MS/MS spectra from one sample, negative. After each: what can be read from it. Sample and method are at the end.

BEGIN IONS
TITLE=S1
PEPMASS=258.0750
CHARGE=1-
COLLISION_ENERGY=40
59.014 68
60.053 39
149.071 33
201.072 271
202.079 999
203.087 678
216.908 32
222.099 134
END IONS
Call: Ion formula C8H17ClNO6-; adduct and structure open. This ion alone may not settle the call. Some main peaks are unassigned, so the spectrum may be mixed. Eluted at 2.7 min.

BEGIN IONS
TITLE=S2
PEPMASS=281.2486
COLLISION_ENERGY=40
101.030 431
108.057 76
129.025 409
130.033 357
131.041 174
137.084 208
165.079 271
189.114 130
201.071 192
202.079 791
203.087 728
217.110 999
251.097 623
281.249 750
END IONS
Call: Ion formula probably C18H33O2-. Some main peaks are unassigned, so the spectrum may be mixed. The spectrum may be mixed. Eluted at 2.7 min.

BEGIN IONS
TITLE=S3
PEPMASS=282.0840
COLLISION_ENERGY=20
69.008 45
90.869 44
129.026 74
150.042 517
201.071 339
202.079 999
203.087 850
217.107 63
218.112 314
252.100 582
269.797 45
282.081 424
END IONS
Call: Ion formula probably C10H12N5O5-. Some main peaks are unassigned, so the spectrum may be mixed. The spectrum may be mixed. Eluted at 2.7 min.

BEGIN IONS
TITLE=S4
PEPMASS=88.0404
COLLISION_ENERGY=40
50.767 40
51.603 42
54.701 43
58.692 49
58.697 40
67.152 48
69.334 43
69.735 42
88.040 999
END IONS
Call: Ion formula C3H6NO2-; adduct and structure open. A better scan would help confirm this. Eluted at 2.7 min.

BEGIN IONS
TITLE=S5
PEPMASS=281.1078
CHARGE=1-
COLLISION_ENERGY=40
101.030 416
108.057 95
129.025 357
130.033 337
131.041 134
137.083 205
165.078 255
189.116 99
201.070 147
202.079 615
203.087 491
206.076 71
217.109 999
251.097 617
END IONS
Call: Formula candidates: C12H17N4O2S- (score 0.85, explains 90%). If right, neutral C12H18N4O2S, [M-H]-. Assuming C12H17N4O2S-: fragment formulas: 251.097 C11H15N4OS-, 217.109 C11H13N4O-, 206.076 C10H12N3S-, 165.078 C7H9N4O-, 137.083 C6H9N4-, 130.033 C5H8NOS-, 108.057 C5H6N3-. Losses from the precursor: CH2O to 251.097. Eluted at 2.7 min.

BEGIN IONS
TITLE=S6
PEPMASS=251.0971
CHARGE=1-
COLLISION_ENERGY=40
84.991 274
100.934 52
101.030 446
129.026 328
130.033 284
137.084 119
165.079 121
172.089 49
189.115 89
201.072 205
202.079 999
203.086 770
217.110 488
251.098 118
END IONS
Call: Losses from the precursor: H2S to 217.110. Low-mass fragments fit 137.084 C6H9N4-. Eluted at 2.7 min.

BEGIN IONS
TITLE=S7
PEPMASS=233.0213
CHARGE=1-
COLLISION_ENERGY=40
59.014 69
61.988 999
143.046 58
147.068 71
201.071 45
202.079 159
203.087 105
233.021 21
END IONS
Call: Low-mass fragments fit 59.014 C2H3O2-. Eluted at 2.7 min.

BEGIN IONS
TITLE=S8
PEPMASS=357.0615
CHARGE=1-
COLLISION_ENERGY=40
121.030 894 C7H5O2-
172.025 38
182.026 39
201.072 221
202.079 999
203.087 782
225.055 38
313.073 57
357.063 223 C18H13O8- precursor
END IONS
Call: Ion formula probably C18H13O8-. Estimated probability 0.58. Eluted at 2.7 min.
Possible structures for C18H14O8 [M-H]- (probability): Dibenzoyl-tartaric acid, O=C(OC(C(=O)O)C(OC(=O)c1ccccc1)C(=O)O)c1ccccc1 18%; 4-[2-(4-carboxybenzoyl)oxyethoxycarbonyl]benzoic acid, O=C(O)c1ccc(C(=O)OCCOC(=O)c2ccc(C(=O)O)cc2)cc1 18%; 3-[2-(3-carboxybenzoyl)oxyethoxycarbonyl]benzoic acid, O=C(O)c1cccc(C(=O)OCCOC(=O)c2cccc(C(=O)O)c2)c1 3%; something else 61%

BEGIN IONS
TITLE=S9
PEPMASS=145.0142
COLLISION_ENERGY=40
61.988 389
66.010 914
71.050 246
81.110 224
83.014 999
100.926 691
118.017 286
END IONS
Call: Ion formula C5H5O5-; adduct and structure open. The spectrum may be mixed. Eluted at 2.8 min.

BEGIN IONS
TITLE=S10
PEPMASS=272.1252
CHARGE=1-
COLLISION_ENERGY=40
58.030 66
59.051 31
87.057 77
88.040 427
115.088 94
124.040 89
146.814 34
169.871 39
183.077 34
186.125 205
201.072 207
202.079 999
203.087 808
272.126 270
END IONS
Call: Ion formula probably C11H18N3O5-. Some main peaks are unassigned, so the spectrum may be mixed. Eluted at 2.8 min.

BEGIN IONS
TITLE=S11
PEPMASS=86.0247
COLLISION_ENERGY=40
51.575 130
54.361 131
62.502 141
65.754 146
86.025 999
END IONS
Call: Ion formula probably C3H4NO2-. This ion alone may not settle the call. Eluted at 2.8 min.

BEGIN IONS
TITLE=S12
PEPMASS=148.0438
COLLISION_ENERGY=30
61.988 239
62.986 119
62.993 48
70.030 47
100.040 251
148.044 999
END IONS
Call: Ion formula C5H10NO2S-; adduct and structure open. Eluted at 2.8 min.

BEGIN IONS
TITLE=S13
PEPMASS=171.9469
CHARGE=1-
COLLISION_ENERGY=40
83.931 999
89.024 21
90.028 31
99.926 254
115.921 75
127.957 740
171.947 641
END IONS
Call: Reads as inorganic or metal-containing ion. Estimated probability 0.80. Eluted at 2.8 min.

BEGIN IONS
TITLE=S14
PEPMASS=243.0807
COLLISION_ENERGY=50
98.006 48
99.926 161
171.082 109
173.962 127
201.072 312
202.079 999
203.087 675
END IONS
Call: Ion formula probably C18H11O-. Estimated probability 0.52. Eluted at 2.8 min.

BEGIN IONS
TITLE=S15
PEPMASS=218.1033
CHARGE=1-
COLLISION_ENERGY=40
59.014 24
71.014 151 C3H3O2-
71.050 238 C4H7O-
72.017 66
72.054 159
88.040 999 C3H6NO2-
89.044 456
99.045 46 C5H7O2-
100.048 54
117.075 23
146.082 289 C6H12NO3- loss of C3H4O2
147.086 567
202.079 77
203.086 65
END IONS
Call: Tentatively pantothenic acid, CC(C)(CO)C(O)C(=O)NCCC(=O)O (C9H17NO5, [M-H]-). Estimated probability 0.53. Eluted at 2.8 min.
Possible structures for C9H17NO5 [M-H]- (probability): pantothenic acid, CC(C)(CO)C(O)C(=O)NCCC(=O)O 53%; 3-[(3,5-dihydroxy-3-methylpentanoyl)amino]propanoic acid, CC(O)(CCO)CC(=O)NCCC(=O)O 4%; something else 43%

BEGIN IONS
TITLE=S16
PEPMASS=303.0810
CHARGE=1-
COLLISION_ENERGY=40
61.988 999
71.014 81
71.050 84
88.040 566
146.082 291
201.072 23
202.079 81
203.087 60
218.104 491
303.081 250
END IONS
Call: Low-mass fragments fit 146.082 C6H12NO3-, 88.040 C3H6NO2-, 71.050 C4H7O-, 71.014 C3H3O2-. Eluted at 2.8 min.

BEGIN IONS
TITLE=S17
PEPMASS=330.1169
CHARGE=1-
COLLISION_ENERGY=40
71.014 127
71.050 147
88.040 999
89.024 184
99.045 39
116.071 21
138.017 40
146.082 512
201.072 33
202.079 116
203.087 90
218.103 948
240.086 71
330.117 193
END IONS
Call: Low-mass fragments fit 146.082 C6H12NO3-, 89.024 C3H5O3-, 88.040 C3H6NO2-, 71.050 C4H7O-, 71.014 C3H3O2-. Possible markers: 89.024 (lactate). Eluted at 2.8 min.

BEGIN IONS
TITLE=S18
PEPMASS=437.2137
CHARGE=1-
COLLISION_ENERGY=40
88.040 152 C3H6NO2-
146.083 72 C6H12NO3- (piece *NC(=O)C(O)C(C)(C)CO)
201.071 268
202.079 999
203.087 689
218.103 121 C9H16NO5-
END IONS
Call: [2M-H]- of C9H17NO5, probably pantothenic acid, CC(C)(CO)C(O)C(=O)NCCC(=O)O. Class: Organooxygen compounds. This ion alone may not settle the call. Estimated probability 0.81. Eluted at 2.8 min.

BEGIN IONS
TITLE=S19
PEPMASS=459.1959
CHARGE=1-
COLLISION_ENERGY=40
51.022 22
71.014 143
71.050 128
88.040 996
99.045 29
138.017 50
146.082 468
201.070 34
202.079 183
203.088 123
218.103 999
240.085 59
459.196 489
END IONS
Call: Likely magnesium adduct ion: MgC16H36N2O9Cl-. Estimated probability 0.60. Eluted at 2.8 min.

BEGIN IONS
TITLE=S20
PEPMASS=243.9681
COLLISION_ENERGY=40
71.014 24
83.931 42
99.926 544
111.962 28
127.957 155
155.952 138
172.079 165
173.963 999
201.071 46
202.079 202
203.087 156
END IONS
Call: Reads as metal adduct ion. Estimated probability 0.61. Eluted at 2.9 min.

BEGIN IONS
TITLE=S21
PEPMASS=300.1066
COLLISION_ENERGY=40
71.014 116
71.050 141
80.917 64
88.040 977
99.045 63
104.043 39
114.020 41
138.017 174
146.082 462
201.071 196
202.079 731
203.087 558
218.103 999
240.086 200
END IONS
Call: Losses from the precursor: C2H4O2 to 240.086. Low-mass fragments fit 146.082 C6H12NO3-, 99.045 C5H7O2-, 88.040 C3H6NO2-, 71.050 C4H7O-, 71.014 C3H3O2-. Eluted at 2.9 min.

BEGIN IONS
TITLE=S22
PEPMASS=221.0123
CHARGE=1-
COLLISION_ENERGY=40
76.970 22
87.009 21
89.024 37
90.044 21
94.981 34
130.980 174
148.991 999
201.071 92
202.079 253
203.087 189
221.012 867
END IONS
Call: Formula candidates: C7H9O6S- (score 0.77, explains 53%). If right, neutral C7H10O6S, [M-H]-. Assuming C7H9O6S-: peaks explained: 148.991 C4H5O4S-, 130.980 C4H3O3S-. Eluted at 2.9 min.

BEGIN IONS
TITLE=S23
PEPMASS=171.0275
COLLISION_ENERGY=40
89.024 999 C3H5O3- loss of C2H3NaO2
129.004 47
END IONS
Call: Likely formula C4H8O3 ([M-H+HCOONa]-, ion C5H8NaO5-). This ion alone may not settle the call. Estimated probability 0.88. Eluted at 2.9 min.

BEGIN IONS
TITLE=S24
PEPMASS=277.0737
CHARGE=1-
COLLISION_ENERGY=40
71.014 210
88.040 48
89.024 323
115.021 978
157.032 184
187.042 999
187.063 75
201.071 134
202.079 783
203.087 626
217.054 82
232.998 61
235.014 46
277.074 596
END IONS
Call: Losses from the precursor: C6H10O5 to 115.021. Low-mass fragments fit 89.024 C3H5O3-, 71.014 C3H3O2-. Possible markers: 89.024 (lactate). Eluted at 2.9 min.

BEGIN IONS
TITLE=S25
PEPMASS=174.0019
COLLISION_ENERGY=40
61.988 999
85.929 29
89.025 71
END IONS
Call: Reads as inorganic or metal-containing ion. A better scan would help confirm this. Estimated probability 0.78. Eluted at 2.9 min.

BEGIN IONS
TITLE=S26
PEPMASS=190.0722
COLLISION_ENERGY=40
58.030 225 C2H4NO-
61.988 72
74.025 126 C2H4NO2-
86.025 68 C3H4NO2-
89.025 97 C3H5O3-
102.056 424 C4H8NO2- loss of C3H4O3
115.021 252
118.031 330 C7H4NO- loss of H8O4
138.180 61
146.046 999 C5H8NO4- loss of C2H4O
190.072 182 C7H12NO5- precursor
END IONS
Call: Tentatively N-lactoylthreonine, CC(O)C(=O)NC(C(=O)O)C(C)O (C7H13NO5, [M-H]-). Estimated probability 0.51. Eluted at 2.9 min.
Possible structures for C7H13NO5 [M-H]- (probability): N-lactoylthreonine, CC(O)C(=O)NC(C(=O)O)C(C)O 51%; something else 49%

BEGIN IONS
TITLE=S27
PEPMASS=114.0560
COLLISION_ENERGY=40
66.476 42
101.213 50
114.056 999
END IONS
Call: Ion formula probably C5H8NO2-. This ion alone may not settle the call. The spectrum may be mixed. Eluted at 2.9 min.

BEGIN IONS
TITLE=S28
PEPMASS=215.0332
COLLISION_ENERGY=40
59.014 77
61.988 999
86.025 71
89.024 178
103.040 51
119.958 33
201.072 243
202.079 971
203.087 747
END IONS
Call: Low-mass fragments fit 103.040 C4H7O3-, 89.024 C3H5O3-, 86.025 C3H4NO2-, 59.014 C2H3O2-. Possible markers: 89.024 (lactate). Eluted at 2.9 min.

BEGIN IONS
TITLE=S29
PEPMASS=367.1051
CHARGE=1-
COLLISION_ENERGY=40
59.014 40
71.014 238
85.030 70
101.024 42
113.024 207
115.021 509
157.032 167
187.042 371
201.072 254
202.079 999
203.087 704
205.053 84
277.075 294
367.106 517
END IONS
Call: Losses from the precursor: C6H12O6 to 187.042. Low-mass fragments fit 113.024 C5H5O3-, 85.030 C4H5O2-, 71.014 C3H3O2-. Possible markers: 113.024 (hexuronic acid or hexose fragment). Eluted at 2.9 min.

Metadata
Acquired on: Thermo Orbitrap Exploris 120
Preparation in this study: Cells extracted with cold 80% methanol, sonicated, dried and reconstituted. HILIC (Z-HILIC) LC with Orbitrap Exploris 120, negative ESI, full scan m/z 70-1050 at 120000 resolution, data-dependent MS2.
Run type: pooled QC
Run details: chromatography: HILIC; Atlantis Premier BEH Z-HILIC Column (2.1 × 100 mm, 1.7 μm); material: Tumor cells
Data set: Metabolic Flux Analysis of Glycolysis and the Pentose Phosphate Pathway Using U-¹³C-Glucose Stable Isotope Tracing in Wild-type and sgTIGAR HT-29 Cl.16E Cells
